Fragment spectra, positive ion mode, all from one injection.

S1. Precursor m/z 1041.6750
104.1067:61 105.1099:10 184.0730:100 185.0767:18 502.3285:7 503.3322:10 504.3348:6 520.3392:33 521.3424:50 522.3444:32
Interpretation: Tentative composition C52H101N2O14P2+. What was isolated is the M+2 isotope of that ion. RT 6.9 min.

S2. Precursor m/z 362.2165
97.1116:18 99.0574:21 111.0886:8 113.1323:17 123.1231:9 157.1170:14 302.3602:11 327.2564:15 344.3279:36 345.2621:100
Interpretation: The ion is C17H32NO7+. A better scan would help confirm this. Some main peaks are unassigned, so the spectrum may be mixed. RT 7.1 min.

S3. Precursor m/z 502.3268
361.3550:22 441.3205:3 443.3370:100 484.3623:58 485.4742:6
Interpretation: Tentative composition C26H49NO6P+. A better scan would help confirm this. RT 6.9 min.

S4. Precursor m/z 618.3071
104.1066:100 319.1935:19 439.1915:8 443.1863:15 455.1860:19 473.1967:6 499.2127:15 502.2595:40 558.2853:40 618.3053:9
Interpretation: Mass differences fit C2H4O2 to 558.2853. Fragments with one fitting formula: 104.1066 C5H14NO+. No confident formula. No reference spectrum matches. RT 7.0 min.

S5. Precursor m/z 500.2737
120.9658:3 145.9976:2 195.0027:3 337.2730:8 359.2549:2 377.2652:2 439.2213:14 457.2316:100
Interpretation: A weak lead: LPE 18:2, C23H44NO7P, [M+Na]+. RT 7.1 min.
Fragment ions: 457.2316 C21H39NaO7P+ (loss of C2H5N) | 439.2213 C21H37NaO6P+ (loss of C2H7NO) | 337.2730 C21H37O3+

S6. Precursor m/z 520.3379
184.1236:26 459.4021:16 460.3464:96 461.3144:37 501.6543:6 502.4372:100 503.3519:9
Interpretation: Tentative composition C26H51NO7P+. A better scan would help confirm this. Some main peaks are unassigned, so the spectrum may be mixed. RT 7.2 min.

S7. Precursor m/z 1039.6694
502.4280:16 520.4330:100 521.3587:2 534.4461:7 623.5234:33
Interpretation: Tentative composition C52H101N2O14P2+. A better scan would help confirm this. Some main peaks are unassigned, so the spectrum may be mixed. RT 6.9 min.

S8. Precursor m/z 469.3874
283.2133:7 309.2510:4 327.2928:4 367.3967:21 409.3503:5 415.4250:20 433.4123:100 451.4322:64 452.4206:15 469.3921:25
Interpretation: Tentative composition C28H53O5+. A better scan would help confirm this. Some main peaks are unassigned, so the spectrum may be mixed. RT 7.2 min.

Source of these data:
Acquired on: LTQ Velos ETD
Study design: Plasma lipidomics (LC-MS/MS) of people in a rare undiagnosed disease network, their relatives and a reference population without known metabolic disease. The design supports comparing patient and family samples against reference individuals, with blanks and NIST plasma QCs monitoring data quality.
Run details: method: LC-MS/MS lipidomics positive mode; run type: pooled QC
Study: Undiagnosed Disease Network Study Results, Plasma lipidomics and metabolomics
